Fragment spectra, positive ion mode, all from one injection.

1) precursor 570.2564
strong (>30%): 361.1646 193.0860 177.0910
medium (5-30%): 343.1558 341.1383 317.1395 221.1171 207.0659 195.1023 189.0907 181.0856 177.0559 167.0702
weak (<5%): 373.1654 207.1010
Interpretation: [M+NH4]+ of C27H36O12; a weak lead is COc1cc(C2Oc3c(OC)cc(CCCO)cc3C2COC2OC(CO)C(O)C(O)C2O)cc(OC)c1O or something close to it. Class: 2-arylbenzofuran flavonoids. (p = 0.52). RT = 4.7 min.
Candidates for C27H36O12 [M+NH4]+, with the chance of each: COc1cc(C2Oc3c(OC)cc(CCCO)cc3C2COC2OC(CO)C(O)C(O)C2O)cc(OC)c1O 0.25; other 0.75
Assigned peaks: 167.0702 C9H11O3+; 177.0910 C11H13O2+; 181.0856 C10H13O3+; 189.0907 C12H13O2+; 193.0860 C11H13O3+; 195.1023 C11H15O3+; 207.0659 C11H11O4+; 221.1171 C13H17O3+; 317.1395 C18H21O5+; 343.1558 C20H23O5+; 361.1646 C20H25O6+

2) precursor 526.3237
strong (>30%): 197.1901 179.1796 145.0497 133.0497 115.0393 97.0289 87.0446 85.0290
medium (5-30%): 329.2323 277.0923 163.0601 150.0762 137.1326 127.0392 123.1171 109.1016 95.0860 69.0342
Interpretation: [M+NH4]+ of C24H44O11; a weak lead is CC(O)CCC1C(C)CC(OC2OC(COC3OCC(O)(CO)C3O)C(O)C(O)C2O)CC1(C)C or something close to it. (p = 0.51). RT = 4.5 min.
Assigned peaks: 69.0342 C4H5O+; 85.0290 C4H5O2+; 87.0446 C4H7O2+; 95.0860 C7H11+; 97.0289 C5H5O2+; 109.1016 C8H13+; 115.0393 C5H7O3+; 123.1171 C9H15+; 127.0392 C6H7O3+; 133.0497 C5H9O4+; 137.1326 C10H17+; 145.0497 C6H9O4+; 150.0762 C5H12NO4+; 163.0601 C6H11O5+; 179.1796 C13H23+; 197.1901 C13H25O+; 277.0923 C11H17O8+; 329.2323 C18H33O5+

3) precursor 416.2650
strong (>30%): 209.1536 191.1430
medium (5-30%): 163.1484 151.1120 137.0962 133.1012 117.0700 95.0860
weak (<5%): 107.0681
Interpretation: Ion C21H38NO7+, likely [M+NH4]+ of C21H34O7; structure open. (p = 0.85). RT = 4.8 min.
Assigned peaks: 95.0860 C7H11+; 117.0700 C9H9+; 133.1012 C10H13+; 137.0962 C9H13O+; 151.1120 C10H15O+; 163.1484 C12H19+; 191.1430 C13H19O+; 209.1536 C13H21O2+

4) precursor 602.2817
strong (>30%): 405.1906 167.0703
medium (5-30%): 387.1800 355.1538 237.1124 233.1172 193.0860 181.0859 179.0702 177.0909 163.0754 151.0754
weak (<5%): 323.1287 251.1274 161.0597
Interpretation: [M+NH4]+ of C28H40O13; a weak lead is COc1cc(CC(CO)C(COC2OC(CO)C(O)C(O)C2O)Cc2cc(OC)c(O)c(OC)c2)cc(OC)c1O or something close to it. Class: Lignan glycosides. (p = 0.51). RT = 4.4 min.
Candidates for C28H40O13 [M+NH4]+, with the chance of each: COc1cc(CC(CO)C(COC2OC(CO)C(O)C(O)C2O)Cc2cc(OC)c(O)c(OC)c2)cc(OC)c1O 0.23; COCC(Cc1cc(OC)c(O)c(OC)c1)C(COC1OC(CO)C(O)C(O)C1O)Cc1cc(O)c(O)c(OC)c1 0.04; COc1cc(CC(CO)C(CO)Cc2cc(OC)c(OC3OC(CO)C(O)C(O)C3O)c(OC)c2)cc(OC)c1O 0.03; other 0.70
Assigned peaks: 151.0754 C9H11O2+; 163.0754 C10H11O2+; 167.0703 C9H11O3+; 177.0909 C11H13O2+; 179.0702 C10H11O3+; 181.0859 C10H13O3+; 193.0860 C11H13O3+; 233.1172 C14H17O3+; 237.1124 C13H17O4+; 323.1287 C20H19O4+; 405.1906 C22H29O7+

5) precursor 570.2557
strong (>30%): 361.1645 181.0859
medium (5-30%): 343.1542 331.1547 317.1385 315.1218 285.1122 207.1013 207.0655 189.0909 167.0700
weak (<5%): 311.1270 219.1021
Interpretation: [M+NH4]+ of C27H36O12; a weak lead is COc1cc(C2Oc3c(OC)cc(CCCO)cc3C2COC2OC(CO)C(O)C(O)C2O)cc(OC)c1O or something close to it. Class: 2-arylbenzofuran flavonoids. (p = 0.52). RT = 4.4 min.
Assigned peaks: 167.0700 C9H11O3+; 181.0859 C10H13O3+; 189.0909 C12H13O2+; 207.0655 C11H11O4+; 207.1013 C12H15O3+; 285.1122 C17H17O4+; 315.1218 C18H19O5+; 317.1385 C18H21O5+; 331.1547 C19H23O5+; 343.1542 C20H23O5+; 361.1645 C20H25O6+

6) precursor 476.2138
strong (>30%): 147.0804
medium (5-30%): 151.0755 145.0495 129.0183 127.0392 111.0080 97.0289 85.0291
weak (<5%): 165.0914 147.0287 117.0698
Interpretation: Ion C21H34NO11+, likely [M+NH4]+ of C21H30O11; structure open. (p = 0.72). RT = 4.8 min.
Candidates for C21H30O11 [M+NH4]+, with the chance of each: CCC(C#CC#CCC=CO)OC1OC(COC2OCC(O)(CO)C2O)C(O)C(O)C1O 0.12; other 0.88
Assigned peaks: 85.0291 C4H5O2+; 97.0289 C5H5O2+; 111.0080 C5H3O3+; 127.0392 C6H7O3+; 129.0183 C5H5O4+; 145.0495 C6H9O4+; 147.0287 C5H7O5+; 147.0804 C10H11O+; 151.0755 C9H11O2+

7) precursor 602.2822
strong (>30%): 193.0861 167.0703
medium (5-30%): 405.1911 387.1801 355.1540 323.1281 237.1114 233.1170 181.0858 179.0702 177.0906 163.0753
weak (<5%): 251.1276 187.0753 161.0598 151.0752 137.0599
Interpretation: [M+NH4]+ of C28H40O13; a weak lead is COc1cc(CC(CO)C(COC2OC(CO)C(O)C(O)C2O)Cc2cc(OC)c(O)c(OC)c2)cc(OC)c1O or something close to it. Class: Lignan glycosides. (p = 0.51). RT = 4.3 min.
Candidates for C28H40O13 [M+NH4]+, with the chance of each: COc1cc(CC(CO)C(COC2OC(CO)C(O)C(O)C2O)Cc2cc(OC)c(O)c(OC)c2)cc(OC)c1O 0.23; COCC(Cc1cc(OC)c(O)c(OC)c1)C(COC1OC(CO)C(O)C(O)C1O)Cc1cc(O)c(O)c(OC)c1 0.04; COc1cc(CC(CO)C(CO)Cc2cc(OC)c(OC3OC(CO)C(O)C(O)C3O)c(OC)c2)cc(OC)c1O 0.03; other 0.70
Assigned peaks: 161.0598 C10H9O2+; 163.0753 C10H11O2+; 167.0703 C9H11O3+; 177.0906 C11H13O2+; 179.0702 C10H11O3+; 181.0858 C10H13O3+; 187.0753 C12H11O2+; 193.0861 C11H13O3+; 233.1170 C14H17O3+; 237.1114 C13H17O4+; 323.1281 C20H19O4+; 405.1911 C22H29O7+

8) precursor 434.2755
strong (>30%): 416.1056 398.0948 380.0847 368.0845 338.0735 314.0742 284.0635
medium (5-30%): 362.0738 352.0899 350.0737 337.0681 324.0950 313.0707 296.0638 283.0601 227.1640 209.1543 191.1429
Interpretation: Ion formula C21H40NO8+; adduct and structure open. A better scan would help confirm this. Some main peaks are unassigned, so the spectrum may be mixed. RT = 4.4 min

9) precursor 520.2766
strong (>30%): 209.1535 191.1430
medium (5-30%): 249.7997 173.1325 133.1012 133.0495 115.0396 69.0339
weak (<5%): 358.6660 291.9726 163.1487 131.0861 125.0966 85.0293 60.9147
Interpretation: [M+NH4]+ of C24H38O11; a weak lead is CC1=C(C=CC(C)OC2OC(CO)C(O)C(O)C2OC2OCC(O)(CO)C2O)C(C)(C)CC(=O)C1 or something close to it. Class: Fatty Acyls. (p = 0.57). RT = 4.7 min.
Candidates for C24H38O11 [M+NH4]+, with the chance of each: CC1=C(C=CC(C)OC2OC(CO)C(O)C(O)C2OC2OCC(O)(CO)C2O)C(C)(C)CC(=O)C1 0.14; CC(=O)C=CC1=C(C)CC(OC2OC(COC3OCC(O)(CO)C3O)C(O)C(O)C2O)CC1(C)C 0.12; Eriojaposide A, CC1=CC(=O)CC(C)(C)C1C=CC(C)OC1OC(COC2OCC(O)C(O)C2O)C(O)C(O)C1O 0.03; other 0.71
Assigned peaks: 69.0339 C4H5O+; 85.0293 C4H5O2+; 115.0396 C5H7O3+; 125.0966 C8H13O+; 131.0861 C10H11+; 133.0495 C5H9O4+; 133.1012 C10H13+; 163.1487 C12H19+; 173.1325 C13H17+; 191.1430 C13H19O+; 209.1535 C13H21O2+

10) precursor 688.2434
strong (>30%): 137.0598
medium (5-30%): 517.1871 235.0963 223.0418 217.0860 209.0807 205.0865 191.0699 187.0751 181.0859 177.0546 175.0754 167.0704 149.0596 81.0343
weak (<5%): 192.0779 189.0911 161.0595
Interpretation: Fragments with one fitting formula: 81.0343 C5H5O+. Candidate ion formulas, none certain: C23H47NO20P+ (score 0.12, explains 100%). RT = 4.8 min

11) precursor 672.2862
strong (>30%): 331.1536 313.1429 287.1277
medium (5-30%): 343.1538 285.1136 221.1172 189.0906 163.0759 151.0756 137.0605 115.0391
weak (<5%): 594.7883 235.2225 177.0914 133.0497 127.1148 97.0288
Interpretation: [M+NH4]+ of C31H42O15; a weak lead is COc1cc(C2Oc3c(OC)cc(CCCO)cc3C2COC2OC(COC3OCC(O)(CO)C3O)C(O)C(O)C2O)ccc1O or something close to it. Class: 2-arylbenzofuran flavonoids. (p = 0.52). RT = 4.3 min.
Candidates for C31H42O15 [M+NH4]+, with the chance of each: COc1cc(C2Oc3c(OC)cc(CCCO)cc3C2COC2OC(COC3OCC(O)(CO)C3O)C(O)C(O)C2O)ccc1O 0.14; COc1cc(C2Oc3c(OC)cc(CCCO)cc3C2CO)ccc1OC1OC(COC2OCC(O)(CO)C2O)C(O)C(O)C1O 0.04; other 0.82
Assigned peaks: 115.0391 C5H7O3+; 133.0497 C5H9O4+; 137.0605 C8H9O2+; 151.0756 C9H11O2+; 163.0759 C10H11O2+; 177.0914 C11H13O2+; 189.0906 C12H13O2+; 221.1172 C13H17O3+; 285.1136 C17H17O4+; 287.1277 C17H19O4+; 313.1429 C19H21O4+; 331.1536 C19H23O5+; 343.1538 C20H23O5+

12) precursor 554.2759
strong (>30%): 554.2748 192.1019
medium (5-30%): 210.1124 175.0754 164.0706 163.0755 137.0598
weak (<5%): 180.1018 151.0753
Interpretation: Candidate ion formulas, none certain: C31H40NO8+ (score 0.61, explains 98%). If C31H40NO8+: main product ions: 210.1124 C11H16NO3+, 192.1019 C11H14NO2+, 180.1018 C10H14NO2+, 175.0754 C11H11O2+, 164.0706 C9H10NO2+, 163.0755 C10H11O2+, 151.0753 C9H11O2+, 137.0598 C8H9O2+. RT = 4.7 min

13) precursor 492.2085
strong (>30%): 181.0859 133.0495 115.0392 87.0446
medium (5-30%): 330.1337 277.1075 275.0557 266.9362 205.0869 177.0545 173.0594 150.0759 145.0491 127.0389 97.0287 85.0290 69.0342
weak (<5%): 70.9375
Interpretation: [M+NH4]+ of C21H30O12; a weak lead is C=CCc1cc(OC)c(O)c(OC2OC(COC3OCC(O)(CO)C3O)C(O)C(O)C2O)c1 or something close to it. Class: Organooxygen compounds. (p = 0.52). RT = 4.6 min.
Assigned peaks: 69.0342 C4H5O+; 85.0290 C4H5O2+; 87.0446 C4H7O2+; 97.0287 C5H5O2+; 115.0392 C5H7O3+; 127.0389 C6H7O3+; 133.0495 C5H9O4+; 145.0491 C6H9O4+; 150.0759 C5H12NO4+; 173.0594 C11H9O2+; 177.0545 C10H9O3+; 181.0859 C10H13O3+; 205.0869 C12H13O3+; 330.1337 C18H20NO5+

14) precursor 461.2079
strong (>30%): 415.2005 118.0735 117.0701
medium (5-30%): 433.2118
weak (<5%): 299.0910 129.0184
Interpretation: Losses from the precursor: CO to 433.2118. Candidate ion formulas, none certain: C27H29N2O5+ (score 0.80, explains 94%). The first would be C27H28N2O5 as [M+H]+. If C27H29N2O5+: fragment formulas: 433.2118 C26H29N2O4+, 415.2005 C26H27N2O3+, 299.0910 C17H15O5+, 117.0701 C9H9+. RT = 4.7 min

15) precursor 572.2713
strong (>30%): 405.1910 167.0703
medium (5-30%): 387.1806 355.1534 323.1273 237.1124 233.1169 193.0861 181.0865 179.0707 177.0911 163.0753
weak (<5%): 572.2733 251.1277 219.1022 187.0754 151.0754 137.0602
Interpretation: [M+NH4]+ of C27H38O12; a weak lead is Ssioriside, COc1cc(CC(CO)C(COC2OCC(O)C(O)C2O)Cc2cc(OC)c(O)c(OC)c2)cc(OC)c1O or something close to it. Class: Lignan glycosides. (p = 0.68). RT = 4.6 min.
Candidates for C27H38O12 [M+NH4]+, with the chance of each: Ssioriside, COc1cc(CC(CO)C(COC2OCC(O)C(O)C2O)Cc2cc(OC)c(O)c(OC)c2)cc(OC)c1O 0.68; other 0.32
Assigned peaks: 151.0754 C9H11O2+; 163.0753 C10H11O2+; 167.0703 C9H11O3+; 177.0911 C11H13O2+; 179.0707 C10H11O3+; 181.0865 C10H13O3+; 187.0754 C12H11O2+; 193.0861 C11H13O3+; 233.1169 C14H17O3+; 237.1124 C13H17O4+; 405.1910 C22H29O7+; 572.2733 C27H42NO12+ precursor

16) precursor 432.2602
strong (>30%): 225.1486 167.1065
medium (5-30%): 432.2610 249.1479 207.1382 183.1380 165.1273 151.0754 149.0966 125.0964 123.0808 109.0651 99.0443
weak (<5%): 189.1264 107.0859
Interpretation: Tentative composition C21H38NO8+. A better scan would help confirm this. (p = 0.85). RT = 4.6 min.
Assigned peaks: 99.0443 C5H7O2+; 109.0651 C7H9O+; 123.0808 C8H11O+; 125.0964 C8H13O+; 149.0966 C10H13O+; 151.0754 C9H11O2+; 165.1273 C11H17O+; 167.1065 C10H15O2+; 183.1380 C11H19O2+; 207.1382 C13H19O2+; 225.1486 C13H21O3+; 432.2610 C21H38NO8+ precursor

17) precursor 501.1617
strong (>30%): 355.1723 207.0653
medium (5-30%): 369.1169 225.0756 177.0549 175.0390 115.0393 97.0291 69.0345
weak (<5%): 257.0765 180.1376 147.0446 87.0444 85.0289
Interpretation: Tentative composition C22H29O13+. (p = 0.70). RT = 4.7 min.
Candidates for C22H30O14 [M+H-H2O]+, with the chance of each: COc1cc(C=CC(=O)O)cc(OC)c1OC1OC(CO)C(O)C(O)C1OC1OCC(O)(CO)C1O (in silico) 0.08; COc1cc(C=CC(=O)O)cc(OC)c1OC1OC(COC2OCC(O)(CO)C2O)C(O)C(O)C1O (in silico) 0.06; other 0.86
Assigned peaks: 69.0345 C4H5O+; 85.0289 C4H5O2+; 87.0444 C4H7O2+; 97.0291 C5H5O2+; 115.0393 C5H7O3+; 175.0390 C10H7O3+; 177.0549 C10H9O3+; 207.0653 C11H11O4+; 225.0756 C11H13O5+; 369.1169 C17H21O9+

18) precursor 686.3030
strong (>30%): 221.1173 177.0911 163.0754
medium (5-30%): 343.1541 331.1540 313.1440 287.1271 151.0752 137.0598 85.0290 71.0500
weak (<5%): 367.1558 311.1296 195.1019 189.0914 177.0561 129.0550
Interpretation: [M+NH4]+ of C32H44O15; a weak lead is COc1cc(C2Oc3c(OC)cc(CCCOC4OC(CO)C(O)C(O)C4O)cc3C2COC2OC(C)C(O)C(O)C2O)ccc1O or something close to it. Class: 2-arylbenzofuran flavonoids. (p = 0.53). RT = 4.6 min.
Candidates for C32H44O15 [M+NH4]+, with the chance of each: COc1cc(C2Oc3c(OC)cc(CCCO)cc3C2COC2OC(COC3OC(C)C(O)C(O)C3O)C(O)C(O)C2O)ccc1O 0.18; COc1cc(C2Oc3c(OC)cc(CCCOC4OC(CO)C(O)C(O)C4O)cc3C2COC2OC(C)C(O)C(O)C2O)ccc1O 0.14; COc1cc(C2Oc3c(OC)cc(CCCO)cc3C2COC2OC(CO)C(O)C(O)C2O)ccc1OC1OC(C)C(O)C(O)C1O (in silico) 0.06; other 0.62
Assigned peaks: 71.0500 C4H7O+; 85.0290 C4H5O2+; 129.0550 C6H9O3+; 137.0598 C8H9O2+; 151.0752 C9H11O2+; 163.0754 C10H11O2+; 177.0911 C11H13O2+; 189.0914 C12H13O2+; 221.1173 C13H17O3+; 287.1271 C17H19O4+; 311.1296 C19H19O4+; 313.1440 C19H21O4+; 331.1540 C19H23O5+; 343.1541 C20H23O5+

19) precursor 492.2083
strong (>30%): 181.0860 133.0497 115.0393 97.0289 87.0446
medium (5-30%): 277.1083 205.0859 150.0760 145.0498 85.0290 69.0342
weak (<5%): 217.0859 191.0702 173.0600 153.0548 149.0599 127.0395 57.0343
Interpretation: [M+NH4]+ of C21H30O12; a weak lead is C=CCc1cc(OC)c(O)c(OC2OC(COC3OCC(O)(CO)C3O)C(O)C(O)C2O)c1 or something close to it. Class: Organooxygen compounds. (p = 0.52). RT = 4.5 min.
Assigned peaks: 57.0343 C3H5O+; 69.0342 C4H5O+; 85.0290 C4H5O2+; 87.0446 C4H7O2+; 97.0289 C5H5O2+; 115.0393 C5H7O3+; 127.0395 C6H7O3+; 133.0497 C5H9O4+; 145.0498 C6H9O4+; 150.0760 C5H12NO4+; 181.0860 C10H13O3+; 205.0859 C12H13O3+

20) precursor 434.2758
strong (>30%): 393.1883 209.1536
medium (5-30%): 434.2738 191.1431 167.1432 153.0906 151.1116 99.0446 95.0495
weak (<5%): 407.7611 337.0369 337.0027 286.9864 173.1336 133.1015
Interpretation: Ion C21H40NO8+, likely [M+NH4]+ of C21H36O8; structure open. (p = 0.73). RT = 4.7 min.
Assigned peaks: 95.0495 C6H7O+; 99.0446 C5H7O2+; 151.1116 C10H15O+; 153.0906 C9H13O2+; 167.1432 C11H19O+; 191.1431 C13H19O+; 209.1536 C13H21O2+; 434.2738 C21H40NO8+ precursor

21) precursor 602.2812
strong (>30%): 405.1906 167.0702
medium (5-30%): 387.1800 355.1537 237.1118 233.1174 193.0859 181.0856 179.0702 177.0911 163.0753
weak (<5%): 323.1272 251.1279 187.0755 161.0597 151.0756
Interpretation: [M+NH4]+ of C28H40O13; a weak lead is COc1cc(CC(CO)C(COC2OC(CO)C(O)C(O)C2O)Cc2cc(OC)c(O)c(OC)c2)cc(OC)c1O or something close to it. Class: Lignan glycosides. (p = 0.51). RT = 4.3 min.
Candidates for C28H40O13 [M+NH4]+, with the chance of each: COc1cc(CC(CO)C(COC2OC(CO)C(O)C(O)C2O)Cc2cc(OC)c(O)c(OC)c2)cc(OC)c1O 0.23; COCC(Cc1cc(OC)c(O)c(OC)c1)C(COC1OC(CO)C(O)C(O)C1O)Cc1cc(O)c(O)c(OC)c1 0.04; COc1cc(CC(CO)C(CO)Cc2cc(OC)c(OC3OC(CO)C(O)C(O)C3O)c(OC)c2)cc(OC)c1O 0.03; other 0.70
Assigned peaks: 151.0756 C9H11O2+; 161.0597 C10H9O2+; 163.0753 C10H11O2+; 167.0702 C9H11O3+; 177.0911 C11H13O2+; 179.0702 C10H11O3+; 181.0856 C10H13O3+; 193.0859 C11H13O3+; 233.1174 C14H17O3+; 237.1118 C13H17O4+; 323.1272 C20H19O4+; 405.1906 C22H29O7+

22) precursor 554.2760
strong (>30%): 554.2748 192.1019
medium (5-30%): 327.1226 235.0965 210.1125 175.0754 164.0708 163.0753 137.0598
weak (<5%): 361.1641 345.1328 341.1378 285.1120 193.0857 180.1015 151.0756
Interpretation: Candidate ion formulas, none certain: C31H40NO8+ (score 0.66, explains 95%); C26H45NNaO8S+ (score 0.15, explains 92%). If C31H40NO8+: peaks explained: 361.1641 C20H25O6+, 345.1328 C19H21O6+, 341.1378 C20H21O5+, 327.1226 C19H19O5+, 285.1120 C17H17O4+, 235.0965 C13H15O4+, 210.1125 C11H16NO3+, 192.1019 C11H14NO2+, 180.1015 C10H14NO2+, 175.0754 C11H11O2+, 164.0708 C9H10NO2+, 163.0753 C10H11O2+, 151.0756 C9H11O2+, 137.0598 C8H9O2+. RT = 4.8 min

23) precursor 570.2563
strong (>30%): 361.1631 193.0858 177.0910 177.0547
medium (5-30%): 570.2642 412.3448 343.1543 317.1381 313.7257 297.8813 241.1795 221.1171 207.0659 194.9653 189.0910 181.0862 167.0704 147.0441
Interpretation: [M+NH4]+ of C27H36O12; a weak lead is COc1cc(C2Oc3c(OC)cc(CCCO)cc3C2COC2OC(CO)C(O)C(O)C2O)cc(OC)c1O or something close to it. Class: 2-arylbenzofuran flavonoids. (p = 0.52). RT = 4.7 min.
Candidates for C27H36O12 [M+NH4]+, with the chance of each: COc1cc(C2Oc3c(OC)cc(CCCO)cc3C2COC2OC(CO)C(O)C(O)C2O)cc(OC)c1O 0.24; other 0.76
Assigned peaks: 147.0441 C9H7O2+; 167.0704 C9H11O3+; 177.0547 C10H9O3+; 177.0910 C11H13O2+; 181.0862 C10H13O3+; 189.0910 C12H13O2+; 193.0858 C11H13O3+; 207.0659 C11H11O4+; 221.1171 C13H17O3+; 241.1795 C14H25O3+; 317.1381 C18H21O5+; 343.1543 C20H23O5+; 361.1631 C20H25O6+

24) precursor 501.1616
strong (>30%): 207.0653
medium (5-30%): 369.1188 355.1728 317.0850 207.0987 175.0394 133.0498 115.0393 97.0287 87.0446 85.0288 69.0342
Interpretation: Tentative composition C22H29O13+. (p = 0.70). RT = 4.6 min.
Candidates for C22H30O14 [M+H-H2O]+, with the chance of each: COc1cc(C=CC(=O)O)cc(OC)c1OC1OC(CO)C(O)C(O)C1OC1OCC(O)(CO)C1O (in silico) 0.08; COc1cc(C=CC(=O)O)cc(OC)c1OC1OC(COC2OCC(O)(CO)C2O)C(O)C(O)C1O (in silico) 0.06; other 0.86
Assigned peaks: 69.0342 C4H5O+; 85.0288 C4H5O2+; 87.0446 C4H7O2+; 97.0287 C5H5O2+; 115.0393 C5H7O3+; 133.0498 C5H9O4+; 175.0394 C10H7O3+; 207.0653 C11H11O4+; 369.1188 C17H21O9+

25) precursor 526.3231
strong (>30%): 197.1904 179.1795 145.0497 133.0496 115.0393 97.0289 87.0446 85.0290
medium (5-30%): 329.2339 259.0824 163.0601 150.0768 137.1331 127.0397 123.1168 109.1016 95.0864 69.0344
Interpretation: [M+NH4]+ of C24H44O11; a weak lead is CC(O)CCC1C(C)CC(OC2OC(COC3OCC(O)(CO)C3O)C(O)C(O)C2O)CC1(C)C or something close to it. (p = 0.51). RT = 4.5 min.
Assigned peaks: 69.0344 C4H5O+; 85.0290 C4H5O2+; 87.0446 C4H7O2+; 95.0864 C7H11+; 97.0289 C5H5O2+; 109.1016 C8H13+; 115.0393 C5H7O3+; 123.1168 C9H15+; 127.0397 C6H7O3+; 133.0496 C5H9O4+; 137.1331 C10H17+; 145.0497 C6H9O4+; 150.0768 C5H12NO4+; 163.0601 C6H11O5+; 179.1795 C13H23+; 197.1904 C13H25O+; 259.0824 C11H15O7+; 329.2339 C18H33O5+

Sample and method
Organism: Cinnamomum verum
Mass spectrometer: Orbitrap Fusion
Sample: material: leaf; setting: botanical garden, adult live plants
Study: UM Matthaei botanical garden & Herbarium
Keywords: Plant peptides
